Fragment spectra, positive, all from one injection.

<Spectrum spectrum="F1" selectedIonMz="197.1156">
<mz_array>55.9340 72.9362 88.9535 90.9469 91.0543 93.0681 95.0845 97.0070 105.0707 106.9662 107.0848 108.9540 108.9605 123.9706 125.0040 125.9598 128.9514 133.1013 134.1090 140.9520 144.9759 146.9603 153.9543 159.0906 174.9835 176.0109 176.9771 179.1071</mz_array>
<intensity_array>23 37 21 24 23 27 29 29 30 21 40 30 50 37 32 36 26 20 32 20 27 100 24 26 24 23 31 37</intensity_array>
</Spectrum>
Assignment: Best ion formula, uncertain: C11H17O3+. A better scan would help confirm this. Much of the strong signal is not assigned to this ion. Eluted at 265 s.

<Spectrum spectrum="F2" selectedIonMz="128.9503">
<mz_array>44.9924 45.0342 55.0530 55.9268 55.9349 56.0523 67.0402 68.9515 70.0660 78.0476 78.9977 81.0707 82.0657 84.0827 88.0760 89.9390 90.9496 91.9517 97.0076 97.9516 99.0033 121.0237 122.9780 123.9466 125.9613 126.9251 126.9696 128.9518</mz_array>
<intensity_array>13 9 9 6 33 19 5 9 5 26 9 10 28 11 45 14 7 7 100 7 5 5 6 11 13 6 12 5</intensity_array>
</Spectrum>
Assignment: Formula: undetermined. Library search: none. Eluted at 239 s.

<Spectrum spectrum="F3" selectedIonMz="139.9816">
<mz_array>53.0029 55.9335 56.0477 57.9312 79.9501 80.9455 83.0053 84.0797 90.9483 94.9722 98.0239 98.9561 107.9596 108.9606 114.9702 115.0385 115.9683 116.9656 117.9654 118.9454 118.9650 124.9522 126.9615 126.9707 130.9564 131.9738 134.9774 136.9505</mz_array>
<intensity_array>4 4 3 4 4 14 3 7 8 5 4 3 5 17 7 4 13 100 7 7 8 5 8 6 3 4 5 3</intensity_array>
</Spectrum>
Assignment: Reads as inorganic or metal-containing ion. Estimated probability 0.65. Eluted at 204 s.

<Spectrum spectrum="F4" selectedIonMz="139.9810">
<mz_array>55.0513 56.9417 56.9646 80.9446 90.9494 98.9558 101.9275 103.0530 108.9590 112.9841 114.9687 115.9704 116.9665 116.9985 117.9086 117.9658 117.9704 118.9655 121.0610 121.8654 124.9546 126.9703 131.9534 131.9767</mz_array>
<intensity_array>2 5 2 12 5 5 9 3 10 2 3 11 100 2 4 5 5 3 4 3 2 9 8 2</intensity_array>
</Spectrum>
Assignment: Reads as inorganic or metal-containing ion. Estimated probability 0.65. Eluted at 284 s.

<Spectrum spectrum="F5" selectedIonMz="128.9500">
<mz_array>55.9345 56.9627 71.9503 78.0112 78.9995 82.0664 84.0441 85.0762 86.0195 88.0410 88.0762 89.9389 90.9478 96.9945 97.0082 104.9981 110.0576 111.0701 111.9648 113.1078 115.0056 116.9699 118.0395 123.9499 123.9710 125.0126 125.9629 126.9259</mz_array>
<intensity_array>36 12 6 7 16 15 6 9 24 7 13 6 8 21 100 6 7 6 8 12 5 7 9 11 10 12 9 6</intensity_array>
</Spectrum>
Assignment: Best ion formula, uncertain: C2H3Cl2O2+. Much of the strong signal is not assigned to this ion. Eluted at 203 s.

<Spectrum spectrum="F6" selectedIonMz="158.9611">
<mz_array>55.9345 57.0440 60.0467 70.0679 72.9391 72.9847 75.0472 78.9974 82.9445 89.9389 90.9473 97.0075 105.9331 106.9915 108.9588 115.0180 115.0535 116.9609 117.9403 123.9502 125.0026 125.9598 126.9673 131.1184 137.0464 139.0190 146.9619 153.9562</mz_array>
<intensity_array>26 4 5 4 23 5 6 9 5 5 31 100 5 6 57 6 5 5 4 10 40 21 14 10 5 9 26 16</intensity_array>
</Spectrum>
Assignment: Reads as inorganic or metal-containing ion. Estimated probability 0.80. Eluted at 269 s.

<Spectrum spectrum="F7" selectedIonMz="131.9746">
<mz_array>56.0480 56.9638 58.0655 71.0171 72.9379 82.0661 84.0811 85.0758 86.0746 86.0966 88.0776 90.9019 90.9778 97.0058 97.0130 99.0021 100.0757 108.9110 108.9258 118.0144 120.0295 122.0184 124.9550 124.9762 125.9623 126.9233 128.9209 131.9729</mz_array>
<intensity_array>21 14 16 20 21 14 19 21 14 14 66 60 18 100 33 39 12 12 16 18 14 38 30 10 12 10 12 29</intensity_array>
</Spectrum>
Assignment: Formula: undetermined. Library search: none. Eluted at 279 s.

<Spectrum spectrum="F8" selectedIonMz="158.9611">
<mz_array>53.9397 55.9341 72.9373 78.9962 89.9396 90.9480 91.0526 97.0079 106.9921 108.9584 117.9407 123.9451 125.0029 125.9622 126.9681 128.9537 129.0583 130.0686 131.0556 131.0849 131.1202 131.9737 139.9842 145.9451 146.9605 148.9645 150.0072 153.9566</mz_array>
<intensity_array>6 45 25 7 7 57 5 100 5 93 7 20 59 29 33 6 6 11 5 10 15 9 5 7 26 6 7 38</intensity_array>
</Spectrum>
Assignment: Reads as inorganic or metal-containing ion. Estimated probability 0.80. Eluted at 245 s.

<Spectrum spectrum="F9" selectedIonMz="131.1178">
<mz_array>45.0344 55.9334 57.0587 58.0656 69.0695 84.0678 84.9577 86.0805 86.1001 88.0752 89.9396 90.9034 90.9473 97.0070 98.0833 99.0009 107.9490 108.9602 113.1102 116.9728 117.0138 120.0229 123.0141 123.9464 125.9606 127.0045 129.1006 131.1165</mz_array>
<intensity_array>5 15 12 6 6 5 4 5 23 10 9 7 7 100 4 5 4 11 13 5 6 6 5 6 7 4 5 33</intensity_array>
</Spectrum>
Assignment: Best ion formula, uncertain: C6H15N2O+. Much of the strong signal is not assigned to this ion. Eluted at 253 s.

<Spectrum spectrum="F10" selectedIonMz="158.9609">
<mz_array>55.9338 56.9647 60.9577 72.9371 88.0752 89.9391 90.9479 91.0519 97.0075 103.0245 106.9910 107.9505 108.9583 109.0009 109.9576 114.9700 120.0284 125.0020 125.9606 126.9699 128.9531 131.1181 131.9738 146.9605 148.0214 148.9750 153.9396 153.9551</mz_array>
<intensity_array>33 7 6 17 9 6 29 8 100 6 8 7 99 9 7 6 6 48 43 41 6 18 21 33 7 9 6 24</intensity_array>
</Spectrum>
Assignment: Reads as inorganic or metal-containing ion. Estimated probability 0.80. Eluted at 208 s.

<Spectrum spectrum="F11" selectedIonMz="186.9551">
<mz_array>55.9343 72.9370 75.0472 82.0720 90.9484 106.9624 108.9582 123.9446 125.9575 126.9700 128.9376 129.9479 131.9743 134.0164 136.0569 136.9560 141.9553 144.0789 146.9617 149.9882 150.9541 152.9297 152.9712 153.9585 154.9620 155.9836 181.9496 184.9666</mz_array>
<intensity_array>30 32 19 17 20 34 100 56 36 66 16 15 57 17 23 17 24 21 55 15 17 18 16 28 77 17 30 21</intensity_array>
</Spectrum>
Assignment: Reads as inorganic or metal-containing ion. Estimated probability 0.65. Eluted at 283 s.

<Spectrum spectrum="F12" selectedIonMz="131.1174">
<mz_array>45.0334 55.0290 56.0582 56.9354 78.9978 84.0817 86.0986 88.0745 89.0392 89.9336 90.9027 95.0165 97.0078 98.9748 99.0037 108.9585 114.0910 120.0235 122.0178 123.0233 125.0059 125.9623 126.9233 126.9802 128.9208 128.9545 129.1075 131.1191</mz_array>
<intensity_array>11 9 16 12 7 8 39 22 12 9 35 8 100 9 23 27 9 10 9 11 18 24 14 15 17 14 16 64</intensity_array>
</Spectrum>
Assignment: Best ion formula, uncertain: C6H15N2O+. Much of the strong signal is not assigned to this ion. Eluted at 276 s.

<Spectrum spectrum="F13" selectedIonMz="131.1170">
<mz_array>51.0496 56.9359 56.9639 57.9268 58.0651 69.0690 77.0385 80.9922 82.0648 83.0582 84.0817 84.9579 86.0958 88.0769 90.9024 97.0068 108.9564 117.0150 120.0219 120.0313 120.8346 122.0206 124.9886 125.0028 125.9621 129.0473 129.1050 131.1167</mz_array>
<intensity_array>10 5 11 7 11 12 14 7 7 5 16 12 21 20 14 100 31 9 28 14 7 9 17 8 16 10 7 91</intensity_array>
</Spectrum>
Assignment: Best ion formula, uncertain: C6H15N2O+. A better scan would help confirm this. Much of the strong signal is not assigned to this ion. Eluted at 200 s.

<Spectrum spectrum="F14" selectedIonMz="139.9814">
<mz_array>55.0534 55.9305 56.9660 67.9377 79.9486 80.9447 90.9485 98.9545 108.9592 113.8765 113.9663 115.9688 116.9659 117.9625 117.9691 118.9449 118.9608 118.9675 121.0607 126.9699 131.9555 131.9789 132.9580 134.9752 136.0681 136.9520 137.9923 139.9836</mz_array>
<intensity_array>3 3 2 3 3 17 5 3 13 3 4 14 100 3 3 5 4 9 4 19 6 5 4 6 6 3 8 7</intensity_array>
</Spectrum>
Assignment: Reads as inorganic or metal-containing ion. Estimated probability 0.80. Eluted at 236 s.

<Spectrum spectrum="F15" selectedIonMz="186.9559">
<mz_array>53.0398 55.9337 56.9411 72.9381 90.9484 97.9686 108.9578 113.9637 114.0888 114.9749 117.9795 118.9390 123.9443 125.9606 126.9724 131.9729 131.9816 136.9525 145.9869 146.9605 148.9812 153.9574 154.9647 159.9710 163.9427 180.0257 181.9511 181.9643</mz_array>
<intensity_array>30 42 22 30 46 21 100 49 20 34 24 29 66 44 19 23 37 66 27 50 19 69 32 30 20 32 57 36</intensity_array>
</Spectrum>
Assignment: Reads as inorganic or metal-containing ion. Estimated probability 0.65. Eluted at 234 s.

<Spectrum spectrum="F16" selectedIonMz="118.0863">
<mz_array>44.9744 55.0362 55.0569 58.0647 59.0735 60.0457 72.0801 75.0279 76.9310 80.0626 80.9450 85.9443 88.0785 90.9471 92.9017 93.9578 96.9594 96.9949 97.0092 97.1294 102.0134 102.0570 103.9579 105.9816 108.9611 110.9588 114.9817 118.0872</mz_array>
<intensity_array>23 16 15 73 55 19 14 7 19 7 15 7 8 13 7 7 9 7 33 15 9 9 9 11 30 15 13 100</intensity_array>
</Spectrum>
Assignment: Best ion formula, uncertain: C5H12NO2+. Eluted at 201 s.

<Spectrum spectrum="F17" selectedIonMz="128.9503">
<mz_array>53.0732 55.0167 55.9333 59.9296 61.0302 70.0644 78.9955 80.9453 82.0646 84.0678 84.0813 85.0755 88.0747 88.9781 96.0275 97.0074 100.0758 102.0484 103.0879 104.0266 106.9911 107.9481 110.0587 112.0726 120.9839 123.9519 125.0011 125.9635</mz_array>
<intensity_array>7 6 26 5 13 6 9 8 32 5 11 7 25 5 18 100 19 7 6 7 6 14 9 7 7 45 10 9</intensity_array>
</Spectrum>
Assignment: Formula: undetermined. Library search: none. Eluted at 287 s.

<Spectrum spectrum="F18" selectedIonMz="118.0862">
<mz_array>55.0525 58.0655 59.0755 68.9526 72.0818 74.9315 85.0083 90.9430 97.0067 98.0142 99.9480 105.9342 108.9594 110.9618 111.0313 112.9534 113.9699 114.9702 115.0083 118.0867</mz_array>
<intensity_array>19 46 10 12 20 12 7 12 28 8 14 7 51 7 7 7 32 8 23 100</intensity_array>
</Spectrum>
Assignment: Ion formula C5H12NO2+; adduct and structure open. Much of the strong signal is not assigned to this ion. Eluted at 224 s.

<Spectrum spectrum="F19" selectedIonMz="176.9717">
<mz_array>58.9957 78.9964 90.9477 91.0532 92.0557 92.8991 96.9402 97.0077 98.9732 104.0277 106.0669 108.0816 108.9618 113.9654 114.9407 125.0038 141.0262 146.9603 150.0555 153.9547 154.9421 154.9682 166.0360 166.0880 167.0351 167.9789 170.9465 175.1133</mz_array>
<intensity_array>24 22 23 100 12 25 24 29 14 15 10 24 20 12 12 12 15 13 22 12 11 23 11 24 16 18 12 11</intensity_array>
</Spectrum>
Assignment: Losses from the precursor: H3PO4 to 78.9964. Formula: undetermined. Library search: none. Eluted at 291 s.

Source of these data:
Species: Dictyotales
Instrument: UHPLC-ESI-MS qTof
Preparation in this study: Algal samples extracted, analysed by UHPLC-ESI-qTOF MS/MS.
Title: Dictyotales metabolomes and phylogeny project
Keywords: Dictyotales, Biogeography, Chemotaxonomy, Phylogeny
Accession: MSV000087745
